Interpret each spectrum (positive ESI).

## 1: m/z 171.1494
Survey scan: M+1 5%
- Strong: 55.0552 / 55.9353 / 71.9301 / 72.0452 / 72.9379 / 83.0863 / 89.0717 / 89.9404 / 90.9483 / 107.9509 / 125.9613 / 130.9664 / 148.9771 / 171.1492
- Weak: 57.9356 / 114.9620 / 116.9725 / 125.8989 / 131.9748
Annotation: Tentative composition C9H19N2O+. Much of the strong signal is not assigned to this ion. RT 59 s. Energy setting: 60.

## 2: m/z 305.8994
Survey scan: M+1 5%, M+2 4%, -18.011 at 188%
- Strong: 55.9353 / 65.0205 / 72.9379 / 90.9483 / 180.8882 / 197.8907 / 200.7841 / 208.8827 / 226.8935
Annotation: Likely inorganic or metal-containing ion. Confidence 0.80. RT 61 s. Energy setting: 60.

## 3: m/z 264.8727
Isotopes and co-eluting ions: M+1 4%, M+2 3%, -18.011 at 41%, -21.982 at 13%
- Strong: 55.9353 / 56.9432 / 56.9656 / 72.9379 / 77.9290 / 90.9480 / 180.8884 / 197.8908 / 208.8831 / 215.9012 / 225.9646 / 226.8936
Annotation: Likely inorganic or metal-containing ion. Confidence 0.80. RT 61 s. Energy setting: 60.

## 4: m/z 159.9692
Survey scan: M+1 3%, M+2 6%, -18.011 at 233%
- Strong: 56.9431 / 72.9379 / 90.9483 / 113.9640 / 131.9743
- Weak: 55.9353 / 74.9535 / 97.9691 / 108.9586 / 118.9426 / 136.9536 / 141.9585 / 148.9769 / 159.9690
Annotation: Likely inorganic or metal-containing ion. Confidence 0.80. RT 63 s. Energy setting: 60.

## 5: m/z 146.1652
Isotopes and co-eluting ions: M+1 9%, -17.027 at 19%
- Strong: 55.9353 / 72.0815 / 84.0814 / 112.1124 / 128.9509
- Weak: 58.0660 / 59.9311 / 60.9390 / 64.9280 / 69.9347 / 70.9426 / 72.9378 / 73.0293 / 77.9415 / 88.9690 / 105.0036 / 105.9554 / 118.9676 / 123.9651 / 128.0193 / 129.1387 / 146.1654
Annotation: Composition C7H20N3+; not identified further. Much of the strong signal is not assigned to this ion. RT 63 s. Energy setting: 60.

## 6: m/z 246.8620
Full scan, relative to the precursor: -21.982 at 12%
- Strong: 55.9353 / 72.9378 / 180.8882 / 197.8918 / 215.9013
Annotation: Likely inorganic or metal-containing ion. Confidence 0.80. RT 64 s. Energy setting: 60.

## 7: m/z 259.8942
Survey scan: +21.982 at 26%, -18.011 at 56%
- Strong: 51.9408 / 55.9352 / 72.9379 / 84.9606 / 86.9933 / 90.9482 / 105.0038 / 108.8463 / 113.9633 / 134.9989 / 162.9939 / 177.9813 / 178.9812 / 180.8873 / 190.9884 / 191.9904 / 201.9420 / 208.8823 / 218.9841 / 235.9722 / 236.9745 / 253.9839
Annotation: Likely inorganic or metal-containing ion. Confidence 0.80. RT 65 s. Energy setting: 60.

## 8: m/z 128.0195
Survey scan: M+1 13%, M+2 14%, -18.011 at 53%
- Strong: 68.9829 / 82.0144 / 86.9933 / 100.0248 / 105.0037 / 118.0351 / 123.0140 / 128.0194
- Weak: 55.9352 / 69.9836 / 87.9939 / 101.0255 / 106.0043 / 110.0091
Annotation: Probably not a sample metabolite as such: magnesium adduct ion, MgC3H6NO3+. Confidence 0.73. RT 65 s. Energy setting: 60.

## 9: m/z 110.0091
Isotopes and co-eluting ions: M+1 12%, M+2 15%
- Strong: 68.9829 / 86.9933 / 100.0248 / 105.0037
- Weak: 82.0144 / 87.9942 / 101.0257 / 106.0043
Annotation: Probably not a sample metabolite as such: magnesium adduct ion, MgC3H4NO2+. Confidence 0.97. RT 66 s. Energy setting: 60.

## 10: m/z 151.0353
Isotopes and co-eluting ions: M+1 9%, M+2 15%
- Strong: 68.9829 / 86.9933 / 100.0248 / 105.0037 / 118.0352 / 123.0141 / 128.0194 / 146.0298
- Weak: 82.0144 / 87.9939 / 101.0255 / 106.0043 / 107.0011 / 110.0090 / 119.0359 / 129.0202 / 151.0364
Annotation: Probably not a sample metabolite as such: magnesium adduct ion, MgC5H7N2O2+. Confidence 0.79. RT 66 s. Energy setting: 60.

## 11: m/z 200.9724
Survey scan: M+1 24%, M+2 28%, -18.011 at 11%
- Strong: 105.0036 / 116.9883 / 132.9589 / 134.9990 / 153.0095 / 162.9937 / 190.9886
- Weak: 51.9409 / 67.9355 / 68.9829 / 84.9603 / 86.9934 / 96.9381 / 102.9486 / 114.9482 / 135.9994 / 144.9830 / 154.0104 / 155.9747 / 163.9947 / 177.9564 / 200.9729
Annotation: Probably not a sample metabolite as such: calcium adduct ion, CaC8H3NO3+. Confidence 0.88. RT 67 s. Energy setting: 60.

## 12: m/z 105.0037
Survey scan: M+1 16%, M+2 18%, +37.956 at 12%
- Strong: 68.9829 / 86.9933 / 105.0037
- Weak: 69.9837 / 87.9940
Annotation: Probably not a sample metabolite as such: magnesium adduct ion, MgCH5O4+. Confidence 0.92. RT 67 s. Energy setting: 60.

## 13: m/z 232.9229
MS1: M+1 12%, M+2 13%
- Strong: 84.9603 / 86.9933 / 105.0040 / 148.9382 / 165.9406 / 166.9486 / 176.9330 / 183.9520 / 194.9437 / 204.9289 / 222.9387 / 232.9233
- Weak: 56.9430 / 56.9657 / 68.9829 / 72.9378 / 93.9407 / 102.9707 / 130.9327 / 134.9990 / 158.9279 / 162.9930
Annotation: Likely inorganic or metal-containing ion. Confidence 0.80. RT 67 s. Energy setting: 60.

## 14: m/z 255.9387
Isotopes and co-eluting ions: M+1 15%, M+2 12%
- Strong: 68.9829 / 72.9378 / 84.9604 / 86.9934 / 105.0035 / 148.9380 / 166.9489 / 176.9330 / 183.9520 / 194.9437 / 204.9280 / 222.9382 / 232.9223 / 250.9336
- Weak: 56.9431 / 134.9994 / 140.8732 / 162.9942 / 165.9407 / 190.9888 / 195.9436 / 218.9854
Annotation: Likely inorganic or metal-containing ion. Confidence 0.80. RT 68 s. Energy setting: 60.

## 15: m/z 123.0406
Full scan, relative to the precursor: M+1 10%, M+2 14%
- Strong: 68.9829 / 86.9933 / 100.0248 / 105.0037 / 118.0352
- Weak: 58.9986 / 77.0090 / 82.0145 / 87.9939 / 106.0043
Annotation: Probably not a sample metabolite as such: magnesium adduct ion, MgC4H7N2O+. This scan alone may not settle the call. Confidence 0.83. RT 68 s. Energy setting: 60.

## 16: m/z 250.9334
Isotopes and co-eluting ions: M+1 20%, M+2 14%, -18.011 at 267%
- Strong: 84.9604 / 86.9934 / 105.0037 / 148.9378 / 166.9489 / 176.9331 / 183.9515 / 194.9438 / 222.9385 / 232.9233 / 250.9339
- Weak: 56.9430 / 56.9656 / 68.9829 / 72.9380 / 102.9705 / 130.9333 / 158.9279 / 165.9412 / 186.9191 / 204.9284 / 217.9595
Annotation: Likely inorganic or metal-containing ion. Confidence 0.80. RT 69 s. Energy setting: 60.

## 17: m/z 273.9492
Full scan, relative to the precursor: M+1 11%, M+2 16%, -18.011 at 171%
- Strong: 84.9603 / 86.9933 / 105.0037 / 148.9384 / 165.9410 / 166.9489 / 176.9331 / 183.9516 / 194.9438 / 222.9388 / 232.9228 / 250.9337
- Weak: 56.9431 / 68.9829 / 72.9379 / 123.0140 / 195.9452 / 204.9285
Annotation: Likely inorganic or metal-containing ion. Confidence 0.80. RT 69 s. Energy setting: 60.

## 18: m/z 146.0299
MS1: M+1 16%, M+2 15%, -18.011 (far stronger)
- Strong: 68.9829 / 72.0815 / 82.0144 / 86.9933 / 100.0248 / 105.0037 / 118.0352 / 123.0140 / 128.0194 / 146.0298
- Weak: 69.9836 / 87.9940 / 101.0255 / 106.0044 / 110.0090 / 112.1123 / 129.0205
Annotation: Probably not a sample metabolite as such: magnesium adduct ion, MgC3H8NO4+. Confidence 0.64. RT 70 s. Energy setting: 60.

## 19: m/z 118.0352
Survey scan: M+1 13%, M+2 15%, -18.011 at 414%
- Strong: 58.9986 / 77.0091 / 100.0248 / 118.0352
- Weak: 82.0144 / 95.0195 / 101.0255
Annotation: Probably not a sample metabolite as such: magnesium adduct ion, MgC2H8NO3+. Confidence 0.90. RT 70 s. Energy setting: 60.

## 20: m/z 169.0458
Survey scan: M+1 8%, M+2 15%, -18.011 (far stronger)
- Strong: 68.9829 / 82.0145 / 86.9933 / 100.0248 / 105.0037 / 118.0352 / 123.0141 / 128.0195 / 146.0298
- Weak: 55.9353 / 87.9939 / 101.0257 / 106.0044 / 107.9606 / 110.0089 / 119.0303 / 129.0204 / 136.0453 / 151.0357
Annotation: Probably not a sample metabolite as such: magnesium adduct ion, MgC5H9N2O3+. Confidence 0.85. RT 71 s. Energy setting: 60.

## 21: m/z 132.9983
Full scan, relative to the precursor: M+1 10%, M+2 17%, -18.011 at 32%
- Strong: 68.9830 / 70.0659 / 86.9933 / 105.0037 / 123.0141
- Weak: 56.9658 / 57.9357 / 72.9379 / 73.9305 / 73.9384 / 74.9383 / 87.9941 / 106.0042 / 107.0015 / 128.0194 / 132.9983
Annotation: Probably not a sample metabolite as such: magnesium adduct ion, MgC2H5O5+. Confidence 0.75. RT 72 s. Energy setting: 60.

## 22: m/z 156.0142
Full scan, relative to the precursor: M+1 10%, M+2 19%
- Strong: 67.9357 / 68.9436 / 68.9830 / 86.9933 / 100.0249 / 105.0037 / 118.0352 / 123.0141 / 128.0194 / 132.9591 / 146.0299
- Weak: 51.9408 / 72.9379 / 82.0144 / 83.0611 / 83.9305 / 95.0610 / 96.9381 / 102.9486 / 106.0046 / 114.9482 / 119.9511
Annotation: Probably not a sample metabolite as such: magnesium adduct ion, MgC4H6NO4+. Confidence 0.90. RT 72 s. Energy setting: 60.

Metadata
Sample origin: Rattus norvegicus
Acquired on: Thermo Q Exactive Orbitrap
Preparation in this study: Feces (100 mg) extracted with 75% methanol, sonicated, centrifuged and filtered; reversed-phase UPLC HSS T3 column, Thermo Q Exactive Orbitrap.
Run details: treatment: Rhododendron molle extract; material: feces; health: CCl4-induced liver fibrosis; dose: 0.315 g/kg body weight; time: 2 weeks
Data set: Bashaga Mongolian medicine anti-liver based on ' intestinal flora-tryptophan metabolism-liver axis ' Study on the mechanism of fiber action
